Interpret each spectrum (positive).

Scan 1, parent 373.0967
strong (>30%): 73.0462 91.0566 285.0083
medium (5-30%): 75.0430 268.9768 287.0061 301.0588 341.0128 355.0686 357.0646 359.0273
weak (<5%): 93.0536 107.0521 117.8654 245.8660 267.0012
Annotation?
Likely siloxane background ion. Retention 3.5 min.

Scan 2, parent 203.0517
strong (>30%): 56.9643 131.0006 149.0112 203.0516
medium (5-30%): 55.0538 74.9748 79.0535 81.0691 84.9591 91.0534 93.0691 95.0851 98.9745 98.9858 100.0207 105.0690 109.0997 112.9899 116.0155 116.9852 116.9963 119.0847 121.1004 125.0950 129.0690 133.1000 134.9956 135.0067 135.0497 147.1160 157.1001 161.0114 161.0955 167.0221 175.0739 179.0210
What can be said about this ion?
Likely calcium adduct ion: CaC6H15N2OS+. Retention 3.5 min.

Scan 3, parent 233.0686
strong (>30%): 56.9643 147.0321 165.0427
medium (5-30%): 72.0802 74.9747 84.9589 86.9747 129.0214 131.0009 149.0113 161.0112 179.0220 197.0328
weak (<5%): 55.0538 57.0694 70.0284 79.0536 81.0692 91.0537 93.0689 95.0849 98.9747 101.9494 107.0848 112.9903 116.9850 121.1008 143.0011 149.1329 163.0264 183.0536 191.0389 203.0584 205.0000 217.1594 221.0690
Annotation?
Likely calcium adduct ion: CaC8H17O5+. Retention 3.5 min.

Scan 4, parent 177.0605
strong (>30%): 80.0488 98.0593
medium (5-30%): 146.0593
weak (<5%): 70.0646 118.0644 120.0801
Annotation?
By mass alone: 98.0593 C5H8NO+. Formula: undetermined. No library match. Retention 3.5 min.

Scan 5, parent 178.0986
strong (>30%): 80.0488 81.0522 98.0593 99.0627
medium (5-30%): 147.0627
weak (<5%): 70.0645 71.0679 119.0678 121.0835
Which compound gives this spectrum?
By mass alone: 98.0593 C5H8NO+, 80.0488 C5H6N+. Formula: undetermined. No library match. Retention 3.5 min.

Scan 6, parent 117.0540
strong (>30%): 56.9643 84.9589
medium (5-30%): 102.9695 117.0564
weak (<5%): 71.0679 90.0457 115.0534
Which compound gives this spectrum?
Tentative composition C5H9O3+. The call may need more than this one scan. Much of the strong signal is not assigned to this ion. Retention 3.5 min.

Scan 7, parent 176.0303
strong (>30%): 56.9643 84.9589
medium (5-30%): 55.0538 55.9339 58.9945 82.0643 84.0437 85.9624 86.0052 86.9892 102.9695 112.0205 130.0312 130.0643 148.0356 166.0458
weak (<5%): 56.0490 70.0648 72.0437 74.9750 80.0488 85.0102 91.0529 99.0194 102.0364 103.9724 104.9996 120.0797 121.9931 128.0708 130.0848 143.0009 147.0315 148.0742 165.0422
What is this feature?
By mass alone: 84.0437 C4H6NO+. Often a marker: 84.0437 (glutamate or glutamine fragment); isomers are possible. Formula: undetermined. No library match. Retention 3.5 min.

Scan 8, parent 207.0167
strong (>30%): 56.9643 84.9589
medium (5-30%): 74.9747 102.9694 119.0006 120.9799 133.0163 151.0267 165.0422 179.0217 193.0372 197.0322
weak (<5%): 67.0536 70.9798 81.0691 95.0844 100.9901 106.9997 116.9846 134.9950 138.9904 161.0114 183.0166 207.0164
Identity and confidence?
Likely calcium adduct ion: CaC5H11O6+. Retention 3.5 min.

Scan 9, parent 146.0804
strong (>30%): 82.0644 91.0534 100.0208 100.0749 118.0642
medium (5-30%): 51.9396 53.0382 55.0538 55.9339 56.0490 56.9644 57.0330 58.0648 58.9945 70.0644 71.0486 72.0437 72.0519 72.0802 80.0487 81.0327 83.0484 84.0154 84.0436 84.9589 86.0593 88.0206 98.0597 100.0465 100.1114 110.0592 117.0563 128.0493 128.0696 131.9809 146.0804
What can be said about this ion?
Tentative composition C6H12NO3+. Retention 3.5 min.

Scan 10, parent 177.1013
strong (>30%): 56.9643 130.0641 [C9H8N+] 132.0798 [C9H10N+]
medium (5-30%): 57.0694 [C4H9+] 60.9572 74.9747 80.0487 [C5H6N+ from *c1cccnc1] 81.0521 81.0692 [C6H9+] 82.0555 86.9745 88.9518 91.0533 [C7H7+] 99.0624 100.0642 105.0690 [C8H9+] 115.0532 [C9H7+] 117.0564 [C8H7N+•] 118.0643 [C8H8N+] 120.0798 [C8H10N+] 133.0518 151.0249 151.0624 161.0110 161.0467
weak (<5%): 55.0538 60.0439 [C2H6NO+] 67.0538 [C5H7+] 79.0535 84.0801 [C5H10N+] 92.0486 93.0568 95.0847 106.9624 169.0349 171.0126
Which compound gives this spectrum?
Likely cotinine, CN1C(=O)CCC1c1cccnc1 (C10H12N2O, [M+H]+). Class: Pyridines and derivatives. This scan alone may not settle the call. Retention 3.5 min.
Chance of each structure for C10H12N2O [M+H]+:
  cotinine, CN1C(=O)CCC1c1cccnc1, p=0.77
  1-methyl-5-pyridin-3-ylpyrrolidin-3-one, CN1CC(=O)CC1c1cccnc1, p=0.05
  not listed, p=0.18

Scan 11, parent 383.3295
strong (>30%): 81.0690 [C6H9+] 383.3288 [C27H43O+ precursor]
medium (5-30%): 57.0694 [C4H9+] 69.0692 [C5H9+] 71.0849 [C5H11+] 83.0850 [C6H11+] 95.0847 [C7H11+] 107.0487 [C7H7O+] 107.0845 [C8H11+] 109.1006 [C8H13+] 111.1160 [C8H15+] 121.1005 [C9H13+] 135.1160 [C10H15+] 157.1000 [C12H13+] 161.0948 [C11H13O+] 175.1103 [C12H15O+] 247.2420 327.0765
weak (<5%): 55.0536 [C4H7+] 67.0535 [C5H7+] 85.1006 [C6H13+] 93.0695 [C7H9+] 117.1052 123.1161 [C9H15+] 133.0997 [C10H13+] 135.0794 [C9H11O+] 149.1314 [C11H17+] 163.1472 [C12H19+] 189.0852 211.9772
Best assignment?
Tentatively 3,5-cholestadien-7-one, CC(C)CCCC(C)C1CCC2C3C(=O)C=C4C=CCCC4(C)C3CCC12C or a related isomer (C27H42O, [M+H]+). Class: Steroids and steroid derivatives. Retention 3.5 min.
Chance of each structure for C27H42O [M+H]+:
  3,5-cholestadien-7-one, CC(C)CCCC(C)C1CCC2C3C(=O)C=C4C=CCCC4(C)C3CCC12C, p=0.41
  CC(C)CCCC(C)C1CCC2C3=CC=C4CC(=O)CCC4(C)C3CCC21C, p=0.20
  CC(C)CCCC(C)C1CCC2C3=CC(=O)C4CC=CCC4(C)C3CCC21C, p=0.06
  not listed, p=0.33

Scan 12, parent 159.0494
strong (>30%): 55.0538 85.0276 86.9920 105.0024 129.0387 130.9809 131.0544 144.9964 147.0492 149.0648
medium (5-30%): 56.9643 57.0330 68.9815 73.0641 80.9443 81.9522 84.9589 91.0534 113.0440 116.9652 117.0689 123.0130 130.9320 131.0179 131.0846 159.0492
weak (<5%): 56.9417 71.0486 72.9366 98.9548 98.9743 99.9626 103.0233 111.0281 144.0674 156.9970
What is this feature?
Mass differences fit CO to 131.0544, CH2O to 129.0387. Formula: undetermined. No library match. Retention 3.5 min.

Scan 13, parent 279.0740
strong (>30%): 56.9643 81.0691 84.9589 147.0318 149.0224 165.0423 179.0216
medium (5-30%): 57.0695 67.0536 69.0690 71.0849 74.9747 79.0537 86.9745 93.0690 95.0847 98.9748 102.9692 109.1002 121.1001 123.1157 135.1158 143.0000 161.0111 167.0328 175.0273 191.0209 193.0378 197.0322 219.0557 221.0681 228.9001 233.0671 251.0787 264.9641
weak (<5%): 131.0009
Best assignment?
Likely calcium adduct ion: CaC9H19O7+. Retention 3.5 min.

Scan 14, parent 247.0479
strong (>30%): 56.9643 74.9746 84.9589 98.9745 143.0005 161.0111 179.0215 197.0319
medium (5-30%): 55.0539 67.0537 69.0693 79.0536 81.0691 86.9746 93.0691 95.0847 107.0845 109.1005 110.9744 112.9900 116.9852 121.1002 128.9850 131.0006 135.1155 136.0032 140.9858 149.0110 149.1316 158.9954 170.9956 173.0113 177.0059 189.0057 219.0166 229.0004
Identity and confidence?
Likely calcium adduct ion: CaC8H15O6+. Retention 3.5 min.

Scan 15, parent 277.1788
strong (>30%): 57.0693 [C4H9+] 85.0276 [C4H5O2+] 235.1681 [C15H23O2+] 277.1787 [C17H25O3+ precursor]
medium (5-30%): 60.0803 86.0310 87.0432 [C4H7O2+] 115.0377 [C5H7O3+] 116.0412 179.1055 [C11H15O2+]
weak (<5%): 57.0330 69.0693 84.9588 88.0470 93.0693 [C7H9+] 95.0848 103.0378 119.0846 131.8732 133.1013 190.9885 200.0613 207.8756 208.9634 217.0686 218.0735 219.1384 233.0970 235.1478 235.1953 236.1084 251.2135
Which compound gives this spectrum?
Ion C17H25O3+, likely [M+H]+ of C17H24O3; structure open. Retention 3.5 min.
Chance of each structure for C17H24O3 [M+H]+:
  (2,6-ditert-butyl-4-formylphenyl) acetate, CC(=O)Oc1c(C(C)(C)C)cc(C=O)cc1C(C)(C)C, p=0.27
  (2,4-ditert-butyl-6-formylphenyl) acetate, CC(=O)Oc1c(C=O)cc(C(C)(C)C)cc1C(C)(C)C, p=0.05
  (3,6-ditert-butyl-2-formylphenyl) acetate, CC(=O)Oc1c(C(C)(C)C)ccc(C(C)(C)C)c1C=O, p=0.03
  CC(=O)OC=C1C=C(C(C)(C)C)C(=O)C(C(C)(C)C)=C1, p=0.03
  not listed, p=0.62

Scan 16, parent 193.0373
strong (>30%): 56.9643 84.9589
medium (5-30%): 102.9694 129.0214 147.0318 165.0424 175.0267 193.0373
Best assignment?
Likely calcium adduct ion: CaC5H13O5+. Retention 3.5 min.

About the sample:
Organism or sample type: Homo sapiens
Mass spectrometer: Orbitrap Fusion Lumos
Study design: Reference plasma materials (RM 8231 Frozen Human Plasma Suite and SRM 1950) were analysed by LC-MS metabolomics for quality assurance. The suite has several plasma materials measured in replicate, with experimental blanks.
Sample: extract: cold ethanol protein precipitation; method: C18 HSS T3, positive mode; material: plasma (NIST SRM 1950)
Project: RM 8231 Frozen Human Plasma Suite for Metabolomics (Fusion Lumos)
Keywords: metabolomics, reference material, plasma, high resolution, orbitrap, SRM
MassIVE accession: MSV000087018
